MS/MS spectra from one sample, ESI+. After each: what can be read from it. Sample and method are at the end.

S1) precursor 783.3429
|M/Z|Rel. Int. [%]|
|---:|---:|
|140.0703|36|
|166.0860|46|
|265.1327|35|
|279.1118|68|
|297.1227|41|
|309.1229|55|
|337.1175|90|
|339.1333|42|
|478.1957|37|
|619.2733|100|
Ion formula probably C39H51N4O13+. Confidence 0.69. RT 267 s.
Peak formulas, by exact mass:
  m/z 140.0703 C7H10NO2+
  m/z 166.0860 C9H12NO2+
  m/z 265.1327 C17H17N2O+
  m/z 279.1118 C17H15N2O2+
  m/z 297.1227 C17H17N2O3+
  m/z 309.1229 C18H17N2O3+
  m/z 337.1175 C19H17N2O4+
  m/z 339.1333 C19H19N2O4+
  m/z 478.1957 C26H28N3O6+

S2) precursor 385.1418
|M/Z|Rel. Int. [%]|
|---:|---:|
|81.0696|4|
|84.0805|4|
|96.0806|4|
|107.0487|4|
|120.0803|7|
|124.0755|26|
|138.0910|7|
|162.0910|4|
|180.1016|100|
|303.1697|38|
Formula candidates: C17H25N2O6S+ 0.62. The first would be C17H24N2O6S as [M+H]+. Assuming C17H25N2O6S+: assigned ions: 303.1697 C17H23N2O3+, 180.1016 C10H14NO2+, 138.0910 C8H12NO+, 124.0755 C7H10NO+, 120.0803 C8H10N+, 96.0806 C6H10N+. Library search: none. RT 267 s.

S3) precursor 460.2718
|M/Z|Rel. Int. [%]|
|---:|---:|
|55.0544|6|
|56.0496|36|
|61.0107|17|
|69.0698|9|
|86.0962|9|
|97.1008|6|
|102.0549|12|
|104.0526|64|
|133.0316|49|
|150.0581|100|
Ion C23H42NO6S+, likely [M+H]+ of C23H41NO6S; structure open. Class: Carboxylic acids and derivatives. Confidence 0.72. RT 268 s.
Peak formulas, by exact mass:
  m/z 55.0544 C4H7+
  m/z 56.0496 C3H6N+
  m/z 61.0107 C2H5S+
  m/z 69.0698 C5H9+
  m/z 86.0962 C5H12N+
  m/z 97.1008 C7H13+
  m/z 102.0549 C4H8NO2+
  m/z 104.0526 C4H10NS+
  m/z 133.0316 C5H9O2S+
  m/z 150.0581 C5H12NO2S+

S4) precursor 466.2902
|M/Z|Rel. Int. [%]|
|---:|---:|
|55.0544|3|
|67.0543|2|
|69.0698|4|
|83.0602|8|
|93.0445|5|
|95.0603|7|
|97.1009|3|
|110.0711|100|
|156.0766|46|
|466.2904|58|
Ion formula probably C24H40N3O6+. Class: Carboxylic acids and derivatives. Confidence 0.64. RT 268 s.
Peak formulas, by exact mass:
  m/z 83.0602 C4H7N2+
  m/z 93.0445 C5H5N2+
  m/z 95.0603 C5H7N2+
  m/z 110.0711 C5H8N3+
  m/z 156.0766 C6H10N3O2+
  m/z 466.2904 C24H40N3O6+ (precursor)

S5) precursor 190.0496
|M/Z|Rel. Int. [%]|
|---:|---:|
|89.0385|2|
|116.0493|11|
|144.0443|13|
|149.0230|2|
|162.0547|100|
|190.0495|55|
[M+H]+ of C10H7NO3, probably Kynurenic acid, O=C(O)c1cc(=O)c2ccccc2[nH]1. Class: Quinolines and derivatives. Confidence 0.79. RT 269 s.
Peak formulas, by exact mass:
  m/z 116.0493 C8H6N+
  m/z 144.0443 C9H6NO+
  m/z 162.0547 C9H8NO2+
  m/z 190.0495 C10H8NO3+ (precursor)
Structure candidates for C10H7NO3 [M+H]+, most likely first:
  Kynurenic acid, O=C(O)c1cc(=O)c2ccccc2[nH]1 0.79
  8-hydroxy-2-quinolinecarboxylic acid, O=C(O)c1ccc2cccc(O)c2n1 0.05
  something else 0.16

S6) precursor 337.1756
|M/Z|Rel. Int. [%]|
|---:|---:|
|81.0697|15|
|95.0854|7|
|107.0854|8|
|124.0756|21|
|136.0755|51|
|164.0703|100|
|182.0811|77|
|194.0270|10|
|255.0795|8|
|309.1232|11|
Ion formula probably C17H25N2O5+. Another ion of the same compound would help confirm this. Confidence 0.90. RT 270 s.
Peak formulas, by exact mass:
  m/z 81.0697 C6H9+
  m/z 95.0854 C7H11+
  m/z 107.0854 C8H11+
  m/z 124.0756 C7H10NO+
  m/z 136.0755 C8H10NO+
  m/z 164.0703 C9H10NO2+
  m/z 182.0811 C9H12NO3+

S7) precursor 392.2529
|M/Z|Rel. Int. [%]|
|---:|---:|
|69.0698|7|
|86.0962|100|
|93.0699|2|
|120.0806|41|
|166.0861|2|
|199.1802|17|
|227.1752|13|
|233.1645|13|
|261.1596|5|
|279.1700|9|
Tentatively Leu-Leu-Phe, CC(C)CC(N)C(=O)NC(CC(C)C)C(=O)NC(Cc1ccccc1)C(=O)O or a related isomer (C21H33N3O4, [M+H]+). Class: Polypeptides. Confidence 0.52. RT 271 s.
Peak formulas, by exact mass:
  m/z 69.0698 C5H9+
  m/z 86.0962 C5H12N+
  m/z 120.0806 C8H10N+
  m/z 199.1802 C11H23N2O+
  m/z 227.1752 C12H23N2O2+
  m/z 233.1645 C14H21N2O+
  m/z 261.1596 C15H21N2O2+
  m/z 279.1700 C15H23N2O3+
Structure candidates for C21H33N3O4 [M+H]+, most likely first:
  Leu-Leu-Phe, CC(C)CC(N)C(=O)NC(CC(C)C)C(=O)NC(Cc1ccccc1)C(=O)O 0.21
  Ile-Leu-Phe, CCC(C)C(N)C(=O)NC(CC(C)C)C(=O)NC(Cc1ccccc1)C(=O)O 0.05
  Leu-Ile-Phe, CCC(C)C(NC(=O)C(N)CC(C)C)C(=O)NC(Cc1ccccc1)C(=O)O 0.05
  Ile-Ile-Phe, CCC(C)C(N)C(=O)NC(C(=O)NC(Cc1ccccc1)C(=O)O)C(C)CC 0.04
  something else 0.65

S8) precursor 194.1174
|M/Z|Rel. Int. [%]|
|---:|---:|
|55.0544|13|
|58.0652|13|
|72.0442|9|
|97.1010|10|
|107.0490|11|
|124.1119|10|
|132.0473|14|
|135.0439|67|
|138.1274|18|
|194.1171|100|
Ion formula probably C11H16NO2+. Confidence 0.82. RT 271 s.
Peak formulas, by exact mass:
  m/z 55.0544 C4H7+
  m/z 58.0652 C3H8N+
  m/z 72.0442 C3H6NO+
  m/z 97.1010 C7H13+
  m/z 107.0490 C7H7O+
  m/z 124.1119 C8H14N+
  m/z 135.0439 C8H7O2+
  m/z 138.1274 C9H16N+
  m/z 194.1171 C11H16NO2+ (precursor)

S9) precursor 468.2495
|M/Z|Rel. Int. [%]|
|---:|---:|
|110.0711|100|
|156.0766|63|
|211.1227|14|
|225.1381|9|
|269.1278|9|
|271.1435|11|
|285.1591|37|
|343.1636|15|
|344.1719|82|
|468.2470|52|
Low-mass fragments fit 156.0766 C6H10N3O2+, 110.0711 C5H8N3+. Formula candidates: C26H34N3O5+ 0.10. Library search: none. RT 273 s.

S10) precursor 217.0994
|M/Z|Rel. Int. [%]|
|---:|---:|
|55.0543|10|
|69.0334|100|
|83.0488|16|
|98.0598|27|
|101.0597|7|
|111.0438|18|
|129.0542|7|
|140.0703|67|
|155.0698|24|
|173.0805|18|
Ion C9H17N2O2S+, likely [M+H]+ of C9H16N2O2S; structure open. Class: Carboxylic acids and derivatives. Confidence 0.83. RT 273 s.
Peak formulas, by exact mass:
  m/z 55.0543 C4H7+
  m/z 69.0334 C4H5O+
  m/z 83.0488 C5H7O+
  m/z 98.0598 C5H8NO+
  m/z 101.0597 C5H9O2+
  m/z 111.0438 C6H7O2+
  m/z 140.0703 C7H10NO2+

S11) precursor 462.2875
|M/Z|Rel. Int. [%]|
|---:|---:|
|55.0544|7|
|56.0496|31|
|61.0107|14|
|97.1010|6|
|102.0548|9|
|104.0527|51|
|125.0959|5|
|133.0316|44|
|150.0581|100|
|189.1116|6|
Ion formula probably C23H44NO6S+. Confidence 0.72. RT 273 s.
Peak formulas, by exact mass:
  m/z 55.0544 C4H7+
  m/z 56.0496 C3H6N+
  m/z 61.0107 C2H5S+
  m/z 97.1010 C7H13+
  m/z 102.0548 C4H8NO2+
  m/z 104.0527 C4H10NS+
  m/z 125.0959 C8H13O+
  m/z 133.0316 C5H9O2S+
  m/z 150.0581 C5H12NO2S+
  m/z 189.1116 C9H17O4+

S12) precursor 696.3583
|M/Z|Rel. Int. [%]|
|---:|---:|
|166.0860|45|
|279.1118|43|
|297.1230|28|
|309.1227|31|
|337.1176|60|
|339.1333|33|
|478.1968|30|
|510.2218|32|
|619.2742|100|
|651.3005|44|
Precursor loses C2H7N to 651.3005. Formula: undetermined. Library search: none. RT 274 s.

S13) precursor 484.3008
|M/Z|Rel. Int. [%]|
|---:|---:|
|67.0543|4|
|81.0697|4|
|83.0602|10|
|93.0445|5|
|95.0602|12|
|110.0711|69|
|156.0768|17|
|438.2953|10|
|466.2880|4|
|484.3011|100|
Ion C24H42N3O7+, likely [M+H]+ of C24H41N3O7; structure open. Class: Carboxylic acids and derivatives. A better scan would help confirm this. Confidence 0.77. RT 274 s.
Peak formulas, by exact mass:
  m/z 67.0543 C5H7+
  m/z 81.0697 C6H9+
  m/z 83.0602 C4H7N2+
  m/z 93.0445 C5H5N2+
  m/z 95.0602 C5H7N2+
  m/z 110.0711 C5H8N3+
  m/z 156.0768 C6H10N3O2+
  m/z 438.2953 C23H40N3O5+
  m/z 484.3011 C24H42N3O7+ (precursor)

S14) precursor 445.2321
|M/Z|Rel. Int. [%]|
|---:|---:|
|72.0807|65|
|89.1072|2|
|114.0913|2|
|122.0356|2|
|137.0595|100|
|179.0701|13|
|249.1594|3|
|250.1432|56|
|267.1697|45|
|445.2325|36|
[M+H]+ of C24H32N2O6; best candidate, uncertain: JBIR-94, COc1cc(CCC(=O)NCCCCNC(=O)CCc2ccc(O)c(OC)c2)ccc1O. Class: Phenols. Confidence 0.69. RT 274 s.
Peak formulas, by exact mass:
  m/z 72.0807 C4H10N+
  m/z 137.0595 C8H9O2+
  m/z 179.0701 C10H11O3+
  m/z 250.1432 C14H20NO3+
  m/z 267.1697 C14H23N2O3+
  m/z 445.2325 C24H33N2O6+ (precursor)
Structure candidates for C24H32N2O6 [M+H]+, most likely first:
  JBIR-94, COc1cc(CCC(=O)NCCCCNC(=O)CCc2ccc(O)c(OC)c2)ccc1O 0.69
  something else 0.31

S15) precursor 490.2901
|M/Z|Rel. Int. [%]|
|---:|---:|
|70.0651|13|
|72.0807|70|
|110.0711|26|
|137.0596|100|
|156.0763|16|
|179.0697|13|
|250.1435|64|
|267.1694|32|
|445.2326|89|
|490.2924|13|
Precursor loses C2H7N to 445.2326. Formula candidates: C26H40N3O6+ 0.58. Assuming C26H40N3O6+: peaks explained: 445.2326 C24H33N2O6+, 267.1694 C14H23N2O3+, 250.1435 C14H20NO3+, 179.0697 C10H11O3+, 156.0763 C6H10N3O2+, 137.0596 C8H9O2+, 110.0711 C5H8N3+, 72.0807 C4H10N+, 70.0651 C4H8N+. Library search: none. RT 274 s.

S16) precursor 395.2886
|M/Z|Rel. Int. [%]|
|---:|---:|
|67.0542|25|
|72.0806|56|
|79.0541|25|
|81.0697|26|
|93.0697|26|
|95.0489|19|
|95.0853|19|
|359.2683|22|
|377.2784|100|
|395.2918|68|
Ion formula probably C22H39N2O4+. A better scan would help confirm this. Confidence 0.80. RT 275 s.
Peak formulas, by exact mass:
  m/z 67.0542 C5H7+
  m/z 72.0806 C4H10N+
  m/z 79.0541 C6H7+
  m/z 81.0697 C6H9+
  m/z 93.0697 C7H9+
  m/z 95.0489 C6H7O+
  m/z 95.0853 C7H11+
  m/z 359.2683 C22H35N2O2+
  m/z 377.2784 C22H37N2O3+
  m/z 395.2918 C22H39N2O4+ (precursor)

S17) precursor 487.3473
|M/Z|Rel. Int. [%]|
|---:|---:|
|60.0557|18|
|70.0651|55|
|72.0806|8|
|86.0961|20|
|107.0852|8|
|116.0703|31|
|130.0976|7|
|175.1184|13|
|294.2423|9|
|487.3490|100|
Low-mass fragments fit 130.0976 C5H12N3O+, 116.0703 C5H10NO2+, 107.0852 C8H11+, 86.0961 C5H12N+, 72.0806 C4H10N+, 70.0651 C4H8N+. Formula candidates: C24H47N4O6+ 0.10. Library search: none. RT 276 s.

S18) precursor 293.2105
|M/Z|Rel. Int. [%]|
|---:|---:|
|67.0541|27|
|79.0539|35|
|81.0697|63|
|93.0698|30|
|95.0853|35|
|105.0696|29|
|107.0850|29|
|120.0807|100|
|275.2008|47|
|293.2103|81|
Precursor loses H2O to 275.2008. Low-mass fragments fit 107.0850 C8H11+, 105.0696 C8H9+, 95.0853 C7H11+, 93.0698 C7H9+, 81.0697 C6H9+, 79.0539 C6H7+, 67.0541 C5H7+. Formula: undetermined. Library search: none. RT 277 s.

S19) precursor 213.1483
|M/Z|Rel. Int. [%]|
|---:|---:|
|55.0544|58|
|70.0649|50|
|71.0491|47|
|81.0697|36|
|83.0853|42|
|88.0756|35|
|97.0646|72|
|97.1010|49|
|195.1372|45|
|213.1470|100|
Precursor loses H2O to 195.1372. Low-mass fragments fit 97.1010 C7H13+, 97.0646 C6H9O+, 83.0853 C6H11+, 81.0697 C6H9+, 71.0491 C4H7O+, 55.0544 C4H7+. Formula: undetermined. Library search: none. RT 281 s.

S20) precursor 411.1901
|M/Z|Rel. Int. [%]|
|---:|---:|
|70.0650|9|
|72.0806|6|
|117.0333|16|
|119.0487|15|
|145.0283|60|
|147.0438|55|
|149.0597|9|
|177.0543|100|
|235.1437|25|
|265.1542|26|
[M+H]+ of C23H26N2O5, probably COc1cc(C=CC(=O)NCCCCNC(=O)C=Cc2ccc(O)cc2)ccc1O. Class: Cinnamic acids and derivatives. Confidence 0.72. RT 282 s.
Peak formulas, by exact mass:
  m/z 70.0650 C4H8N+
  m/z 72.0806 C4H10N+
  m/z 117.0333 C8H5O+
  m/z 119.0487 C8H7O+ (piece *C=Cc1ccc(O)cc1)
  m/z 145.0283 C9H5O2+
  m/z 147.0438 C9H7O2+ coumaroyl acylium
  m/z 149.0597 C9H9O2+
  m/z 177.0543 C10H9O3+ feruloyl acylium
  m/z 235.1437 C13H19N2O2+ (piece *NCCCCNC(=O)C=Cc1ccc(O)cc1)
  m/z 265.1542 C14H21N2O3+
Structure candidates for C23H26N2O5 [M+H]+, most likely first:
  COc1cc(C=CC(=O)NCCCCNC(=O)C=Cc2ccc(O)cc2)ccc1O 0.72
  Coumaroyl feruloylputrescine, COc1cc(C=CC(=O)N(CCCCN)C(=O)C=Cc2ccc(O)cc2)ccc1O 0.04
  something else 0.24

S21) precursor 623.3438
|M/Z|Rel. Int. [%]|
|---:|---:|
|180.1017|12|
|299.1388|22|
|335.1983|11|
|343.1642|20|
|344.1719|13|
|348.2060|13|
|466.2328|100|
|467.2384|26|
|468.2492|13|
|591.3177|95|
Ion formula probably C34H47N4O7+. Confidence 0.72. RT 284 s.
Peak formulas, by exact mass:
  m/z 180.1017 C10H14NO2+
  m/z 299.1388 C17H19N2O3+
  m/z 335.1983 C21H25N3O+•
  m/z 343.1642 C19H23N2O4+
  m/z 344.1719 C19H24N2O4+•
  m/z 348.2060 C22H26N3O+
  m/z 466.2328 C26H32N3O5+
  m/z 468.2492 C26H34N3O5+
  m/z 591.3177 C33H43N4O6+

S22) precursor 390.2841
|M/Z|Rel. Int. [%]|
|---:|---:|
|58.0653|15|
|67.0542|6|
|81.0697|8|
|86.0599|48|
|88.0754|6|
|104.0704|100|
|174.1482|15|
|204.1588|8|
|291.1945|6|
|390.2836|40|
Ion formula probably C20H40NO6+. A better scan would help confirm this. Confidence 0.88. RT 285 s.
Peak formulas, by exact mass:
  m/z 58.0653 C3H8N+
  m/z 67.0542 C5H7+
  m/z 81.0697 C6H9+
  m/z 86.0599 C4H8NO+
  m/z 88.0754 C4H10NO+
  m/z 104.0704 C4H10NO2+
  m/z 174.1482 C9H20NO2+
  m/z 204.1588 C10H22NO3+
  m/z 291.1945 C18H27O3+
  m/z 390.2836 C20H40NO6+ (precursor)

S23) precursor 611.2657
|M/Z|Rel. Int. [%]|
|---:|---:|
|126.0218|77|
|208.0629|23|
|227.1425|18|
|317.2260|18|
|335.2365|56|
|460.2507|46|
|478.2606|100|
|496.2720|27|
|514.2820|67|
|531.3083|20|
Ion C26H47N2O10S2+, likely [M+NH4]+ of C26H43NO10S2; structure open. Confidence 0.83. RT 285 s.
Peak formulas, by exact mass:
  m/z 126.0218 C2H8NO3S+
  m/z 208.0629 C7H14NO4S+
  m/z 227.1425 C16H19O+
  m/z 514.2820 C26H44NO7S+
  m/z 531.3083 C26H47N2O7S+
Structure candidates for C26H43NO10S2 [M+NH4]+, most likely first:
  CC(CCC(=O)NCCS(=O)(=O)O)C1CCC2C3C(=O)CC4CC(OS(=O)(=O)O)CCC4(C)C3CC(O)C12C (in silico) 0.06
  CC(CCC(=O)NCCS(=O)(=O)O)C1CCC2C3C(OS(=O)(=O)O)CC4CC(=O)CCC4(C)C3CC(O)C12C (in silico) 0.04
  something else 0.90

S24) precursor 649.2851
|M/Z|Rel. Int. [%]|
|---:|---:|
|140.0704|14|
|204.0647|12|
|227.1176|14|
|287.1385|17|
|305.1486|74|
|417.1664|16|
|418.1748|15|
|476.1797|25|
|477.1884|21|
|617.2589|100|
Ion C34H41N4O9+, likely [M+H]+ of C34H40N4O9; structure open. Confidence 0.71. RT 285 s.
Peak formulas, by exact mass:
  m/z 140.0704 C7H10NO2+
  m/z 204.0647 C11H10NO3+
  m/z 227.1176 C14H15N2O+
  m/z 287.1385 C16H19N2O3+
  m/z 305.1486 C16H21N2O4+
  m/z 417.1664 C21H25N2O7+
  m/z 418.1748 C24H24N3O4+
  m/z 476.1797 C26H26N3O6+
  m/z 617.2589 C33H37N4O8+

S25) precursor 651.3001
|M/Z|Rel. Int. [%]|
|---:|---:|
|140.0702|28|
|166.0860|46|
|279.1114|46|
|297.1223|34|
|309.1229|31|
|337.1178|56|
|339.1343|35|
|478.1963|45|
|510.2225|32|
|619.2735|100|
Ion C34H43N4O9+, likely [M+H]+ of C34H42N4O9; structure open. Class: Tetrapyrroles and derivatives. Confidence 0.80. RT 287 s.
Peak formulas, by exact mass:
  m/z 140.0702 C7H10NO2+
  m/z 166.0860 C9H12NO2+
  m/z 279.1114 C17H15N2O2+
  m/z 297.1223 C17H17N2O3+
  m/z 309.1229 C18H17N2O3+
  m/z 337.1178 C19H17N2O4+
  m/z 339.1343 C19H19N2O4+
  m/z 478.1963 C26H28N3O6+
  m/z 510.2225 C27H32N3O7+
  m/z 619.2735 C33H39N4O8+
Structure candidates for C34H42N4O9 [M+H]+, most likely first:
  COC(=O)C1C(=O)c2c([nH]c(CC3NC(=O)C(C)=C3CCO)c2C)C1c1[nH]c(CC2NC(=O)C(CCO)=C2C)c(C)c1CCC(=O)O (in silico) 0.06
  COC(=O)C1C(=O)c2c([nH]c(Cc3[nH]c(C=O)c(C)c3CCO)c2C)C1c1[nH]c(CC2NC(=O)C(CO)C2C)c(C)c1CCC(=O)O (in silico) 0.04
  something else 0.90

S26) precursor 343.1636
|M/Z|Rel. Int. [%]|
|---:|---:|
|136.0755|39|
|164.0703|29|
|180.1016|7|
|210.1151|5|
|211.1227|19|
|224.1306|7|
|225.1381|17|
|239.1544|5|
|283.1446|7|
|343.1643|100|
Ion formula probably C19H23N2O4+. Possibly formed in the source. Confidence 0.88. RT 287 s.
Peak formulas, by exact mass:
  m/z 136.0755 C8H10NO+
  m/z 164.0703 C9H10NO2+
  m/z 180.1016 C10H14NO2+
  m/z 210.1151 C14H14N2+•
  m/z 211.1227 C14H15N2+
  m/z 224.1306 C15H16N2+•
  m/z 225.1381 C15H17N2+
  m/z 239.1544 C16H19N2+
  m/z 283.1446 C17H19N2O2+
  m/z 343.1643 C19H23N2O4+ (precursor)

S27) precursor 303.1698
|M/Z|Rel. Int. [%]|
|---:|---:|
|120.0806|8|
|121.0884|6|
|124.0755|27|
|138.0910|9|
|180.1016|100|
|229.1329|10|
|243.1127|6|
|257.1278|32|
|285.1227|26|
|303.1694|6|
Ion formula probably C17H23N2O3+. Confidence 0.75. RT 288 s.
Peak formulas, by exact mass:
  m/z 120.0806 C8H10N+
  m/z 124.0755 C7H10NO+
  m/z 138.0910 C8H12NO+
  m/z 180.1016 C10H14NO2+
  m/z 229.1329 C14H17N2O+
  m/z 243.1127 C14H15N2O2+
  m/z 257.1278 C15H17N2O2+
  m/z 303.1694 C17H23N2O3+ (precursor)

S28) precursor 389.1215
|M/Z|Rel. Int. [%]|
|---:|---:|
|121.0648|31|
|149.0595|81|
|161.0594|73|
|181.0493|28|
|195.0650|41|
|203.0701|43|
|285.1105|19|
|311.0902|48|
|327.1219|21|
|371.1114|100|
Ion C20H21O8+, likely [M+H]+ of C20H20O8; structure open. A better scan would help confirm this. Confidence 0.86. RT 288 s.
Peak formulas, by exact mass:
  m/z 121.0648 C8H9O+
  m/z 149.0595 C9H9O2+
  m/z 161.0594 C10H9O2+
  m/z 181.0493 C9H9O4+
  m/z 195.0650 C10H11O4+
  m/z 203.0701 C12H11O3+
  m/z 311.0902 C18H15O5+
  m/z 327.1219 C19H19O5+
  m/z 371.1114 C20H19O7+

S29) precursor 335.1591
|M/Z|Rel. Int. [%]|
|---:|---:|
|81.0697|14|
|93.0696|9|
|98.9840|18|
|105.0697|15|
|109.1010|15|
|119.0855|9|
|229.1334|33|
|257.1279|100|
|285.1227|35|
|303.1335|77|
Ion C17H23N2O5+, likely [M+H]+ of C17H22N2O5; structure open. Confidence 0.83. RT 289 s.
Peak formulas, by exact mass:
  m/z 81.0697 C6H9+
  m/z 93.0696 C7H9+
  m/z 105.0697 C8H9+
  m/z 109.1010 C8H13+
  m/z 119.0855 C9H11+
  m/z 229.1334 C14H17N2O+
  m/z 257.1279 C15H17N2O2+
  m/z 285.1227 C16H17N2O3+
  m/z 303.1335 C16H19N2O4+

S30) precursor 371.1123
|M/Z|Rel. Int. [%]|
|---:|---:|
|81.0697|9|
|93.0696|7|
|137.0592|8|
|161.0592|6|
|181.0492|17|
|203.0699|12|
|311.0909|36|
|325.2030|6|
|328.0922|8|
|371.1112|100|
Ion formula probably C20H19O7+. Confidence 0.82. RT 289 s.
Peak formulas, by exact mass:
  m/z 81.0697 C6H9+
  m/z 93.0696 C7H9+
  m/z 137.0592 C8H9O2+
  m/z 161.0592 C10H9O2+
  m/z 181.0492 C9H9O4+
  m/z 203.0699 C12H11O3+
  m/z 311.0909 C18H15O5+
  m/z 371.1112 C20H19O7+ (precursor)
Structure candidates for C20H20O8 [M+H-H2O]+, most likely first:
  COc1cc2c(c(O)c1C)C(=O)C1(O)c3cccc(OC)c3OC(OC)C1O2 0.15
  something else 0.85

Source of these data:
Sample origin: Mus musculus
MS platform: Q Exactive
Preparation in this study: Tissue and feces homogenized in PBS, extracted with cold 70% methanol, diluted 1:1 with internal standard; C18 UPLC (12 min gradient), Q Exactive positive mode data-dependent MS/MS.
Sample: material: feces; extract: 70% methanol
Project: BAAT knockout mouse metabolome
